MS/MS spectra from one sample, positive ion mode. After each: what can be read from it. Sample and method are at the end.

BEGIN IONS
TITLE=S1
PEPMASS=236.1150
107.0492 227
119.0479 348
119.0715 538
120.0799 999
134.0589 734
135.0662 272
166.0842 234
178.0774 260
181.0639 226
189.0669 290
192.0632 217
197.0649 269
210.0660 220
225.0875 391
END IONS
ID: Small ions: 120.0799 C8H10N+. Elutes at 1.0 min.

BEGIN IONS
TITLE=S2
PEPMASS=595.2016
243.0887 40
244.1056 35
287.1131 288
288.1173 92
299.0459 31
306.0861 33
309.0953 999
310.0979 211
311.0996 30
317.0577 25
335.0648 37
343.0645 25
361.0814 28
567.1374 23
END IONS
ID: Tentative composition C28H28N8NaO6+. Elutes at 3.5 min.
Annotated peaks: 243.0887 = C15H12N2Na+

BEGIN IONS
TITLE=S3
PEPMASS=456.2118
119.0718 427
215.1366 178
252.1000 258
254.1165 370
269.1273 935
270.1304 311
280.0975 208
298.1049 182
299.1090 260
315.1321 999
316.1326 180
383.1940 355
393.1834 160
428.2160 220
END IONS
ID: Ion C24H30N3O6+, likely [M+H]+ of C24H29N3O6; structure open. Class: Carboxylic acids and derivatives. Elutes at 3.3 min.
Annotated peaks: 428.2160 = C23H30N3O5+ (CO lost) | 383.1940 = C22H27N2O4+ (C2H3NO2 lost) | 315.1321 = C17H19N2O4+ (C7H11NO2 lost) | 299.1090 = C12H17N3O6+• | 298.1049 = C17H16NO4+ (C7H14N2O2 lost) | 269.1273 = C16H17N2O2+ (C8H13NO4 lost) | 254.1165 = C16H16NO2+ | 252.1000 = C16H14NO2+ | 119.0718 = C8H9N+•
Candidates for C24H29N3O6 [M+H]+, with the chance of each: 0.50 Renieramide, CC(C)CC1NC(=O)C(N)Cc2ccc(O)c(c2)Oc2ccc(cc2)CC(C(=O)O)NC1=O | 0.03 CCC(C)C1NC(=O)C(N)Cc2ccc(O)c(c2)Oc2ccc(cc2)CC(C(=O)O)NC1=O (in silico) | 0.47 not listed

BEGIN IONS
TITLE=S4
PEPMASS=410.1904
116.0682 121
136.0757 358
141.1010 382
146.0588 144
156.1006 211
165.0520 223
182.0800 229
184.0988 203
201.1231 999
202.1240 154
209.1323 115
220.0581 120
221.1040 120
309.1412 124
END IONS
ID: Tentative composition C19H28N3O7+. Elutes at 2.9 min.
Annotated peaks: 221.1040 = C12H15NO3+• | 209.1323 = C16H17+ | 201.1231 = C9H17N2O3+ | 184.0988 = C12H12N2+• | 182.0800 = C9H12NO3+ | 165.0520 = C7H7N3O2+• | 156.1006 = C8H14NO2+ | 146.0588 = C9H8NO+ | 141.1010 = C7H13N2O+ | 136.0757 = C8H10NO+
Candidates for C19H27N3O7 [M+H]+, with the chance of each: 0.09 Asp-Leu-Tyr, CC(C)CC(NC(=O)C(N)CC(=O)O)C(=O)NC(Cc1ccc(O)cc1)C(=O)O | 0.05 Leu-Asp-Tyr, CC(C)CC(N)C(=O)NC(CC(=O)O)C(=O)NC(Cc1ccc(O)cc1)C(=O)O | 0.05 Asp-Ile-Tyr, CCC(C)C(NC(=O)C(N)CC(=O)O)C(=O)NC(Cc1ccc(O)cc1)C(=O)O | 0.04 Ile-Asp-Tyr, CCC(C)C(N)C(=O)NC(CC(=O)O)C(=O)NC(Cc1ccc(O)cc1)C(=O)O | 0.77 not listed

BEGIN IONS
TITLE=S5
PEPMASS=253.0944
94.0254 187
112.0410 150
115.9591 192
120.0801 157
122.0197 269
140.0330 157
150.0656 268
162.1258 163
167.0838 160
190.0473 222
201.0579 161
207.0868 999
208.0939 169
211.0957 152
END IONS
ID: The ion is C13H14N2NaO2+. This ion alone may not settle the call. Elutes at 2.3 min.

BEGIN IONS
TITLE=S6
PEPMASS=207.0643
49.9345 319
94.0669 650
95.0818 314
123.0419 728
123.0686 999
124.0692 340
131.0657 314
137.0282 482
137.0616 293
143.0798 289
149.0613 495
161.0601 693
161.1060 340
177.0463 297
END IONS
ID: No annotation. Elutes at 2.0 min.

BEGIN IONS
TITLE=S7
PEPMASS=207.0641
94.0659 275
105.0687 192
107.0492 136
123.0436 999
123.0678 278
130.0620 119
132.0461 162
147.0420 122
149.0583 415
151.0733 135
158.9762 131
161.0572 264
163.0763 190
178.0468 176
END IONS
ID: The ion is C11H11O4+. This scan alone may not settle the call. Elutes at 1.7 min.

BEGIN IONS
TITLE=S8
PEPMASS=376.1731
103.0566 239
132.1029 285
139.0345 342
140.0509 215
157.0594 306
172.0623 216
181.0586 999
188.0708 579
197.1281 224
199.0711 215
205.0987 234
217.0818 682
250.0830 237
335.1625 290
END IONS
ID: Small ions: 157.0594 C6H9N2O3+. Elutes at 1.0 min.

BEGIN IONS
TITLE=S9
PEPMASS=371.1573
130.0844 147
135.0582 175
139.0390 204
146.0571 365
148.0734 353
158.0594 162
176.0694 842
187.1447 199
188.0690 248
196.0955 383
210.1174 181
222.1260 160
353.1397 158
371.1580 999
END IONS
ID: Small ions: 139.0390 C7H7O3+. Elutes at 1.0 min.

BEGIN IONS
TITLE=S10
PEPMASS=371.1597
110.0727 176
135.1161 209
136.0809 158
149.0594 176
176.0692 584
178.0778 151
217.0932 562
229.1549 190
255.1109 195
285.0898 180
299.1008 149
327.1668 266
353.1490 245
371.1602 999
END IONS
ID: Tentative composition C20H23N2O5+. Elutes at 1.8 min.
Annotated peaks: 371.1602 = C20H23N2O5+ precursor | 353.1490 = C20H21N2O4+ (H2O lost) | 299.1008 = C16H15N2O4+ (C4H8O lost) | 255.1109 = C15H15N2O2+ (C5H8O3 lost) | 178.0778 = C14H10+• | 176.0692 = C10H10NO2+ (C10H13NO3 lost) | 149.0594 = C9H9O2+ | 135.1161 = C10H15+

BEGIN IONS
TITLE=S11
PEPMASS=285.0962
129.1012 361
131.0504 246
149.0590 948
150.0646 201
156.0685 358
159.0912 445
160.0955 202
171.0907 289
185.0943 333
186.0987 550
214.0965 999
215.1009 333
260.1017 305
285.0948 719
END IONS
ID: Small ions: 171.0907 C11H11N2+, 159.0912 C10H11N2+. Elutes at 2.4 min.

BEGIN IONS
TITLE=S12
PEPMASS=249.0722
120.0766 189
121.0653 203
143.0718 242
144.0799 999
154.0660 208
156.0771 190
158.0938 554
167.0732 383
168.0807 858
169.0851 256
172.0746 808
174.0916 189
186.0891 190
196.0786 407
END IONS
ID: Small ions: 144.0799 C10H10N+. Elutes at 1.2 min.

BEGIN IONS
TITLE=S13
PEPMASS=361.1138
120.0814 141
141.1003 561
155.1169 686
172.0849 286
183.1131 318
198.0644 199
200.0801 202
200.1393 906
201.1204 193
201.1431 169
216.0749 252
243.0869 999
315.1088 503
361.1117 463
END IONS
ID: Unknown. Elutes at 3.3 min.

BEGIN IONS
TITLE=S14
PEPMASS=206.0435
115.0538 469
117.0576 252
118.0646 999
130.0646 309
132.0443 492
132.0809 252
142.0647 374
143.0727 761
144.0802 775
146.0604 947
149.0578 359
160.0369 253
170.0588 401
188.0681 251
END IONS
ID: Tentative composition C10H8NO4+. This scan alone may not settle the call. Elutes at 1.2 min.

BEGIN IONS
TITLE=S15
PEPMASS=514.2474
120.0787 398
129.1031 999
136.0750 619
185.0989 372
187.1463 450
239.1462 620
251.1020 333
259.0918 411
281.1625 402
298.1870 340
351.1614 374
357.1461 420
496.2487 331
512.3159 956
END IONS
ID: Small ions: 136.0750 C8H10NO+. Elutes at 3.4 min.

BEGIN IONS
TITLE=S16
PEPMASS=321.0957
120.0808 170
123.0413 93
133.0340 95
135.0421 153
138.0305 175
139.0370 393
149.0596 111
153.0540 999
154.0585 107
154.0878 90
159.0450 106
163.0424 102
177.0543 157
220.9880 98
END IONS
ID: Small ions: 153.0540 C8H9O3+, 120.0808 C8H10N+. Elutes at 3.3 min.

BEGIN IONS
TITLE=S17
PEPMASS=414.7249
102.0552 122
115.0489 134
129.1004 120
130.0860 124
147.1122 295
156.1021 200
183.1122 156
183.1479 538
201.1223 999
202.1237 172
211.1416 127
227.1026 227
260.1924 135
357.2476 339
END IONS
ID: Small ions: 147.1122 C6H15N2O2+, 130.0860 C6H12NO2+, 115.0489 C4H7N2O2+, 102.0552 C4H8NO2+. Elutes at 3.0 min.

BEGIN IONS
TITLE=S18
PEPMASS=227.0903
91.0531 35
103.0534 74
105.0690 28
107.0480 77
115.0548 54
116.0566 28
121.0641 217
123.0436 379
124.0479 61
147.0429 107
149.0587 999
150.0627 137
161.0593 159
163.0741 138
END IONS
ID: Tentative composition C11H15O5+. Elutes at 1.5 min.
Annotated peaks: 163.0741 = C10H11O2+ (CH2O2 + H2O lost) | 161.0593 = C10H9O2+ (CH6O3 lost) | 149.0587 = C9H9O2+ (C2H6O3 lost) | 147.0429 = C9H7O2+ (C2H8O3 lost) | 123.0436 = C7H7O2+ (C4H8O3 lost) | 121.0641 = C8H9O+ (C3H6O4 lost) | 107.0480 = C7H7O+ (C4H8O4 lost) | 103.0534 = C8H7+ (C3H8O5 lost)

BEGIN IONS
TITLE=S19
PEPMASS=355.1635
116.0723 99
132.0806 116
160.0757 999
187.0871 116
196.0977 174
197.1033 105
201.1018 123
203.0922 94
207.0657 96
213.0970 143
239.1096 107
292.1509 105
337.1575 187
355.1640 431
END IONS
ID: Tentative composition C20H23N2O4+. This scan alone may not settle the call. Elutes at 2.4 min.
Annotated peaks: 355.1640 = C20H23N2O4+ precursor | 201.1018 = C12H13N2O+ (C8H10O3 lost) | 197.1033 = C10H15NO3+• | 196.0977 = C13H12N2+• | 160.0757 = C10H10NO+ (C10H13NO3 lost) | 132.0806 = C9H10N+

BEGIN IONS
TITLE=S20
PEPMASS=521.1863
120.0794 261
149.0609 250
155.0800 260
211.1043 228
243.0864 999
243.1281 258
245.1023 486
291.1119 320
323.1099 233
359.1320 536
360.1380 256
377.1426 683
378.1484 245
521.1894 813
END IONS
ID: Precursor loses C6H10O5 to 359.1320. Elutes at 3.4 min.

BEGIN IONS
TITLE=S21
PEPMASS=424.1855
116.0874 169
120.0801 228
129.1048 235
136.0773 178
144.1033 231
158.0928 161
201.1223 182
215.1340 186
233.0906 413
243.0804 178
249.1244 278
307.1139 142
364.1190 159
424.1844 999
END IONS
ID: Small ions: 120.0801 C8H10N+. Elutes at 3.5 min.

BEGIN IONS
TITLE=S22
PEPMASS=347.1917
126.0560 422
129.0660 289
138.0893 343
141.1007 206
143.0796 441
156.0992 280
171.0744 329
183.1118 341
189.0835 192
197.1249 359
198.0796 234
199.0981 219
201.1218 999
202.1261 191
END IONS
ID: Tentative composition C14H27N4O6+. Elutes at 0.7 min.

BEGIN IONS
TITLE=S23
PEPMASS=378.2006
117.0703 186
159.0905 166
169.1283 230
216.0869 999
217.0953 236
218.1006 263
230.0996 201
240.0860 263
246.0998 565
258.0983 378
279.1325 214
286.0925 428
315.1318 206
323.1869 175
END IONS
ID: Small ions: 159.0905 C10H11N2+. Elutes at 2.4 min.

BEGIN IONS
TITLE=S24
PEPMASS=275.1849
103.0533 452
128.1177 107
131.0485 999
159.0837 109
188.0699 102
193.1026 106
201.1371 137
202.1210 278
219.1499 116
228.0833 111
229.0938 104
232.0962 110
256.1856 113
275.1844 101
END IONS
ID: Small ions: 128.1177 C6H14N3+. Elutes at 3.3 min.

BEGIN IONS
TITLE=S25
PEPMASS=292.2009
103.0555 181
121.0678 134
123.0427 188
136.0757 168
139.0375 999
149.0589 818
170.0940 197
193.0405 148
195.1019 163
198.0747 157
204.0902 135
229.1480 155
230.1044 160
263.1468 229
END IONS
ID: Small ions: 136.0757 C8H10NO+. Elutes at 2.9 min.

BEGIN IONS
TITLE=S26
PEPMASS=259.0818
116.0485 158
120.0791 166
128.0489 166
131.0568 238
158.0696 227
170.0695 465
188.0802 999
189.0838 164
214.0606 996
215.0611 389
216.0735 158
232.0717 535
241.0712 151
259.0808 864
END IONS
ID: Candidate ion formulas, none certain: C12H11N4O3+ 0.87. If right, neutral C12H10N4O3, [M+H]+. Under C12H11N4O3+: main product ions: 241.0712 C12H9N4O2+, 232.0717 C11H10N3O3+, 214.0606 C11H8N3O2+, 188.0802 C10H10N3O+, 170.0695 C10H8N3+, 158.0696 C9H8N3+, 128.0489 C9H6N+, 116.0485 C8H6N+. Precursor loses H2O to 241.0712, CH3NO to 214.0606. Elutes at 3.0 min.

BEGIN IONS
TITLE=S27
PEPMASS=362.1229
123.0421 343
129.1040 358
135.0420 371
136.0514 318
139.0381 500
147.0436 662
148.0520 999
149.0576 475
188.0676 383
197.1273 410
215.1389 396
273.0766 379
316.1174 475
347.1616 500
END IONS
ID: The ion is C18H20NO7+. Elutes at 2.6 min.

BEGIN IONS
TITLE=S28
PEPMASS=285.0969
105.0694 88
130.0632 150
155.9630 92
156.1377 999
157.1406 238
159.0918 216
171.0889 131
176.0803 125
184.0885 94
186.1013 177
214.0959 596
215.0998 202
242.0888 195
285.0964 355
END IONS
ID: Tentative composition C14H13N4O3+. This scan alone may not settle the call. Elutes at 3.0 min.

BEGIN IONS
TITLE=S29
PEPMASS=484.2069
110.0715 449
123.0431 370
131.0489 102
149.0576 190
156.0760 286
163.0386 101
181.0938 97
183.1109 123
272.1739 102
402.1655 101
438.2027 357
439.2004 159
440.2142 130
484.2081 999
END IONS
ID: Tentative composition C25H30N3O7+. Elutes at 3.0 min.
Annotated peaks: 484.2081 = C25H30N3O7+ precursor | 440.2142 = C24H30N3O5+ (CO2 lost) | 272.1739 = C16H22N3O+ | 163.0386 = C9H7O3+ | 156.0760 = C6H10N3O2+ | 149.0576 = C7H7N3O+• | 131.0489 = C9H7O+ | 123.0431 = C7H7O2+ | 110.0715 = C5H8N3+

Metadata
The study covers: Homo sapiens, Rattus norvegicus
Acquired on: maXis
Preparation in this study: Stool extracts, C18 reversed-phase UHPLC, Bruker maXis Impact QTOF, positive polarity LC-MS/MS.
Sample: material: stool; method: C18 RP-UHPLC, positive mode, Bruker maXis Impact
Project: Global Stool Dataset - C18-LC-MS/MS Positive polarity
